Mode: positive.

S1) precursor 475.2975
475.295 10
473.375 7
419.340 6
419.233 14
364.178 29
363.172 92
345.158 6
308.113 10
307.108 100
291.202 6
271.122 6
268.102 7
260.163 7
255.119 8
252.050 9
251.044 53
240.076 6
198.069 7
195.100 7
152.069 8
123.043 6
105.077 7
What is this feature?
[M+H]+ of C28H43O4P; best candidate, uncertain: bis(2,4-ditert-butylphenyl) hydrogen phosphate, CC(C)(C)c1ccc(OP(=O)(O)Oc2ccc(C(C)(C)C)cc2C(C)(C)C)c(C(C)(C)C)c1. Likely class: Organic phosphoric acids and derivatives. tR 9.3 min.
Candidates for C28H43O4P [M+H]+, with the chance of each: bis(2,4-ditert-butylphenyl) hydrogen phosphate, CC(C)(C)c1ccc(OP(=O)(O)Oc2ccc(C(C)(C)C)cc2C(C)(C)C)c(C(C)(C)C)c1 (67%) | other (33%)
Fragment ions: m/z 475.295 C28H44O4P+ (precursor) | m/z 419.233 C24H36O4P+ | m/z 363.172 C20H28O4P+ | m/z 345.158 C20H26O3P+ | m/z 307.108 C16H20O4P+ | m/z 251.044 C12H12O4P+

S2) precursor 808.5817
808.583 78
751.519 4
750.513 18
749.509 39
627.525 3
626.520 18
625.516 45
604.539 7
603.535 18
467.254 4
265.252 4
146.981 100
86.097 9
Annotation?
Ion C44H84NNaO8P+, likely [M+Na]+ of C44H84NO8P; structure open. Likely class: Glycerophospholipids. tR 9.1 min.
Fragment ions: m/z 808.583 C44H84NNaO8P+ (precursor) | m/z 749.509 C41H75NaO8P+ | m/z 603.535 C39H71O4+ | m/z 467.254 C23H41NaO6P+ | m/z 146.981 C2H5NaO4P+ | m/z 86.097 C5H12N+

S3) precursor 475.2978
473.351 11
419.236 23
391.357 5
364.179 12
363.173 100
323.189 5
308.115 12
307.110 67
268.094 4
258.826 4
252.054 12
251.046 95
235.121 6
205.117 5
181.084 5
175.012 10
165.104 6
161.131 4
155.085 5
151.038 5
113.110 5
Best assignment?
Ion C28H44O4P+, likely [M+H]+ of C28H43O4P; structure open. Likely class: Organic phosphoric acids and derivatives. tR 9.6 min.
Candidates for C28H43O4P [M+H]+, with the chance of each: bis(2,4-ditert-butylphenyl) hydrogen phosphate, CC(C)(C)c1ccc(OP(=O)(O)Oc2ccc(C(C)(C)C)cc2C(C)(C)C)c(C(C)(C)C)c1 (30%) | bis(2,6-ditert-butylphenyl) hydrogen phosphate, CC(C)(C)c1cccc(C(C)(C)C)c1OP(=O)(O)Oc1c(C(C)(C)C)cccc1C(C)(C)C (7%) | CC(C)(C)CC(C)(C)c1ccc(OP(=O)(O)Oc2ccc(C(C)(C)CC(C)(C)C)cc2)cc1 (4%) | bis(3,5-ditert-butylphenyl) hydrogen phosphate, CC(C)(C)c1cc(OP(=O)(O)Oc2cc(C(C)(C)C)cc(C(C)(C)C)c2)cc(C(C)(C)C)c1 (3%) | other (56%)
Fragment ions: m/z 419.236 C24H36O4P+ | m/z 363.173 C20H28O4P+ | m/z 307.110 C16H20O4P+ | m/z 252.054 C12H13O4P+• | m/z 251.046 C12H12O4P+ | m/z 155.085 C12H11+

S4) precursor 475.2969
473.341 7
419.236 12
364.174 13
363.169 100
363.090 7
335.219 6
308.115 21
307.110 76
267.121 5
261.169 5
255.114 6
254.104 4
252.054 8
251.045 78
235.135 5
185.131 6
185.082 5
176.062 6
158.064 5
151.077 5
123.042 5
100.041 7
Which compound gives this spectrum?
Ion C28H44O4P+, likely [M+H]+ of C28H43O4P; structure open. tR 9.6 min.
Candidates for C28H43O4P [M+H]+, with the chance of each: bis(2,4-ditert-butylphenyl) hydrogen phosphate, CC(C)(C)c1ccc(OP(=O)(O)Oc2ccc(C(C)(C)C)cc2C(C)(C)C)c(C(C)(C)C)c1 (30%) | bis(2,6-ditert-butylphenyl) hydrogen phosphate, CC(C)(C)c1cccc(C(C)(C)C)c1OP(=O)(O)Oc1c(C(C)(C)C)cccc1C(C)(C)C (7%) | CC(C)(C)CC(C)(C)c1ccc(OP(=O)(O)Oc2ccc(C(C)(C)CC(C)(C)C)cc2)cc1 (4%) | bis(3,5-ditert-butylphenyl) hydrogen phosphate, CC(C)(C)c1cc(OP(=O)(O)Oc2cc(C(C)(C)C)cc(C(C)(C)C)c2)cc(C(C)(C)C)c1 (3%) | other (56%)
Fragment ions: m/z 419.236 C24H36O4P+ | m/z 363.169 C20H28O4P+ | m/z 307.110 C16H20O4P+ | m/z 255.114 C13H20O3P+ | m/z 251.045 C12H12O4P+ | m/z 185.131 C14H17+

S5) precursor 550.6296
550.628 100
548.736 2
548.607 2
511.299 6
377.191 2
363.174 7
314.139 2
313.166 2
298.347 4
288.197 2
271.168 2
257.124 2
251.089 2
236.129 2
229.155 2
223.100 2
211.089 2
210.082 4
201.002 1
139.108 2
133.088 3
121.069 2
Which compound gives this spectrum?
Tentative composition C38H80N+. A better scan would help confirm this. tR 9.3 min.

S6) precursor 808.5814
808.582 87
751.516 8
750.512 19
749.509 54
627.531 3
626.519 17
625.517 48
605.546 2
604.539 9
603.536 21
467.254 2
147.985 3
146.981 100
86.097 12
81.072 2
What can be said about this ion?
Ion C44H84NNaO8P+, likely [M+Na]+ of C44H84NO8P; structure open. Likely class: Glycerophospholipids. tR 9.1 min.
Fragment ions: m/z 808.582 C44H84NNaO8P+ (precursor) | m/z 749.509 C41H75NaO8P+ | m/z 146.981 C2H5NaO4P+ | m/z 86.097 C5H12N+

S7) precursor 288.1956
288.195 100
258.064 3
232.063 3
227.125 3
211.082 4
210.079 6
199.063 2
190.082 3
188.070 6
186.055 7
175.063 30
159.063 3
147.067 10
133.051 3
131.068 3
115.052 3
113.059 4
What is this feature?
Tentative composition C18H26NO2+. tR 9.4 min.
Fragment ions: m/z 288.195 C18H26NO2+ (precursor) | m/z 188.070 C11H10NO2+ | m/z 175.063 C10H9NO2+• | m/z 147.067 C9H9NO+• | m/z 113.059 C6H9O2+

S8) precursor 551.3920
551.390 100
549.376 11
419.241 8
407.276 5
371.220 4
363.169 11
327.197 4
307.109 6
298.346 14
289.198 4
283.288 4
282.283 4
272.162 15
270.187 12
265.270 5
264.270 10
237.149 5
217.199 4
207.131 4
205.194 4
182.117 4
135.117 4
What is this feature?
Fragments with one fitting formula: 135.117 C10H15+. tR 9.6 min.

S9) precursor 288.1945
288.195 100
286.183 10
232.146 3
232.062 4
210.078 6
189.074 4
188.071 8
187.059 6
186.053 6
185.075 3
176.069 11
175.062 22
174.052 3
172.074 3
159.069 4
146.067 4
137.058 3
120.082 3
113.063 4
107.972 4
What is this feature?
The ion is C18H26NO2+. tR 9.3 min.

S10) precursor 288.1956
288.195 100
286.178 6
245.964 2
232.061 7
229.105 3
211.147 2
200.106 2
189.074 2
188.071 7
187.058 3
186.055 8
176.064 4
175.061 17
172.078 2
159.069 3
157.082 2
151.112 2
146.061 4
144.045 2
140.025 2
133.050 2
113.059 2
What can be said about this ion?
The ion is C18H26NO2+. A better scan would help confirm this. tR 9.7 min.

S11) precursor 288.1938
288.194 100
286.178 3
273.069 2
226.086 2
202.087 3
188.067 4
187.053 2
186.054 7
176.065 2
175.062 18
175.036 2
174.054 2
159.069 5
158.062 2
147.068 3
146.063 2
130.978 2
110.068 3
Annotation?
The ion is C18H26NO2+. A better scan would help confirm this. tR 9.2 min.

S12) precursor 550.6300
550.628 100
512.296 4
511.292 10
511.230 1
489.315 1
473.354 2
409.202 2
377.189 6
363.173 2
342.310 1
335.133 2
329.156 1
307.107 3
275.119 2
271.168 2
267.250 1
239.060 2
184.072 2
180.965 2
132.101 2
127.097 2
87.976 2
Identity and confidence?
Tentative composition C38H80N+. A better scan would help confirm this. tR 9.3 min.

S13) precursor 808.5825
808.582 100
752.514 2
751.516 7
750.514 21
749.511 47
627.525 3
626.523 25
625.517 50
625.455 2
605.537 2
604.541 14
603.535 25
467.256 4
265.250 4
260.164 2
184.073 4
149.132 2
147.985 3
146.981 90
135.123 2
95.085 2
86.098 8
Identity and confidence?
Ion C44H84NNaO8P+, likely [M+Na]+ of C44H84NO8P; structure open. Likely class: Glycerophospholipids. tR 9.4 min.
Fragment ions: m/z 808.582 C44H84NNaO8P+ (precursor) | m/z 749.511 C41H75NaO8P+ | m/z 265.250 C16H34NaO+ | m/z 146.981 C2H5NaO4P+

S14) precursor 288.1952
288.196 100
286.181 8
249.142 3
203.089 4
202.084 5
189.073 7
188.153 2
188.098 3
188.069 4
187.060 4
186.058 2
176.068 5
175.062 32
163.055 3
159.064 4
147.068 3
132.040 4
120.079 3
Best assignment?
The ion is C18H26NO2+. A better scan would help confirm this. tR 9.2 min.

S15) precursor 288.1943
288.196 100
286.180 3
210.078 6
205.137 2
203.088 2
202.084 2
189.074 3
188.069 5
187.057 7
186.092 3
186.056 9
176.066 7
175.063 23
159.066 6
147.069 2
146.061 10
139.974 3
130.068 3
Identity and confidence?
The ion is C18H26NO2+. A better scan would help confirm this. tR 9.2 min.

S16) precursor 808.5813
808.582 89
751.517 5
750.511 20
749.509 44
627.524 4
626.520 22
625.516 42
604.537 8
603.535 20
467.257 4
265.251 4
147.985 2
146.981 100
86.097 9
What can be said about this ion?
Ion C44H84NNaO8P+, likely [M+Na]+ of C44H84NO8P; structure open. Likely class: Glycerophospholipids. tR 9.1 min.
Fragment ions: m/z 808.582 C44H84NNaO8P+ (precursor) | m/z 749.509 C41H75NaO8P+ | m/z 626.520 C35H74NNaO4P+ | m/z 146.981 C2H5NaO4P+ | m/z 86.097 C5H12N+

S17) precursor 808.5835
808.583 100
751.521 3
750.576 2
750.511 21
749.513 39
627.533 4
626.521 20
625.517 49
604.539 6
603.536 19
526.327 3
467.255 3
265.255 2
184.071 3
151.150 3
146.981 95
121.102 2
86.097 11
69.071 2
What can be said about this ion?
Ion C44H84NNaO8P+, likely [M+Na]+ of C44H84NO8P; structure open. Likely class: Glycerophospholipids. tR 9.4 min.
Fragment ions: m/z 808.583 C44H84NNaO8P+ (precursor) | m/z 750.511 C41H76NaO8P+• | m/z 146.981 C2H5NaO4P+ | m/z 86.097 C5H12N+

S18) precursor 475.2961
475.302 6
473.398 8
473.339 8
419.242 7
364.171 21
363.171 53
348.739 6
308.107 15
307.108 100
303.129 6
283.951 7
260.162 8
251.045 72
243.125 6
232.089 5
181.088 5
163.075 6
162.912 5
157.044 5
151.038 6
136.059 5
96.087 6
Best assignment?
Ion C28H44O4P+, likely [M+H]+ of C28H43O4P; structure open. tR 9.3 min.
Candidates for C28H43O4P [M+H]+, with the chance of each: bis(2,4-ditert-butylphenyl) hydrogen phosphate, CC(C)(C)c1ccc(OP(=O)(O)Oc2ccc(C(C)(C)C)cc2C(C)(C)C)c(C(C)(C)C)c1 (41%) | other (59%)
Fragment ions: m/z 363.171 C20H28O4P+ | m/z 307.108 C16H20O4P+ | m/z 251.045 C12H12O4P+

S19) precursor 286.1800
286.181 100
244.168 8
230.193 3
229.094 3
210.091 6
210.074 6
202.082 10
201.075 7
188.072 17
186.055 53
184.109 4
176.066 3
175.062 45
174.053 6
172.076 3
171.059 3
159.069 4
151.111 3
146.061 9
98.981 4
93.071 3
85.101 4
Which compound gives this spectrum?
Ion C18H24NO2+, likely [M+H]+ of C18H23NO2; structure open. Likely class: Quinolines and derivatives. A better scan would help confirm this. tR 9.6 min.
Candidates for C18H23NO2 [M+H]+, with the chance of each: 1-hydroxy-2-(non-1-en-1-yl)quinolin-4-one, CCCCCCCC=Cc1cc(=O)c2ccccc2n1O (28%) | CCCCCCCC=Cc1[nH]c2ccccc2c(=O)c1O (in silico) (11%) | other (61%)
Fragment ions: m/z 286.181 C18H24NO2+ (precursor) | m/z 244.168 C16H22NO+ | m/z 186.055 C11H8NO2+ | m/z 175.062 C10H9NO2+• | m/z 172.076 C11H10NO+ | m/z 151.111 C10H15O+ | m/z 85.101 C6H13+

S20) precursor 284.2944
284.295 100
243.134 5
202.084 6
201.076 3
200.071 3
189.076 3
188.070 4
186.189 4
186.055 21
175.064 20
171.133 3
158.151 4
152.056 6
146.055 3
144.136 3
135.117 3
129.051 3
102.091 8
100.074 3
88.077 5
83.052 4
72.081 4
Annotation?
Tentative composition C18H38NO+. tR 9.2 min.

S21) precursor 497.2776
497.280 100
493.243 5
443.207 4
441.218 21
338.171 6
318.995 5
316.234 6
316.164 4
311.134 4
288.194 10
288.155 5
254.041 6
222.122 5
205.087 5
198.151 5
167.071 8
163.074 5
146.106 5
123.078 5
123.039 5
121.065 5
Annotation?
Tentative composition C24H41N4O5S+. A better scan would help confirm this. tR 9.5 min.
Candidates for C24H40N4O5S [M+H]+, with the chance of each: Cc1c(C)c(S(=O)(=O)NC(N)=NCCCC(N)C(=O)OC(C)(C)C)c(C)c2c1OC(C)(C)CC2 (30%) | other (70%)
Fragment ions: m/z 497.280 C24H41N4O5S+ (precursor) | m/z 441.218 C20H33N4O5S+ | m/z 338.171 C16H24N3O5+ | m/z 316.164 C17H22N3O3+ | m/z 311.134 C13H19N4O5+ | m/z 288.194 C18H26NO2+ | m/z 288.155 C12H22N3O5+ | m/z 254.041 C15H10O2S+• | m/z 222.122 C11H16N3O2+ | m/z 163.074 C10H11O2+ | m/z 123.039 C2H7N2O4+ | m/z 121.065 C8H9O+

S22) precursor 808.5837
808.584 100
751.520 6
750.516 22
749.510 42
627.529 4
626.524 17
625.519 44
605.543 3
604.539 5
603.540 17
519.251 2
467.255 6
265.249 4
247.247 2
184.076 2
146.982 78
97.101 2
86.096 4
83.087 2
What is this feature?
Ion C44H84NNaO8P+, likely [M+Na]+ of C44H84NO8P; structure open. Likely class: Glycerophospholipids. tR 9.4 min.
Fragment ions: m/z 808.584 C44H84NNaO8P+ (precursor) | m/z 750.516 C41H76NaO8P+• | m/z 749.510 C41H75NaO8P+ | m/z 467.255 C23H41NaO6P+ | m/z 265.249 C16H34NaO+ | m/z 146.982 C2H5NaO4P+ | m/z 86.096 C5H12N+

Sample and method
Source: Pseudomonas aeruginosa
Acquired on: impact
Strain: PAO1
Medium: SCFM2 artificial sputum medium
Porcine gastric mucin % w/v: 0.5
Setting: static 24-well plate, 37 C
Time: 72 h
Title: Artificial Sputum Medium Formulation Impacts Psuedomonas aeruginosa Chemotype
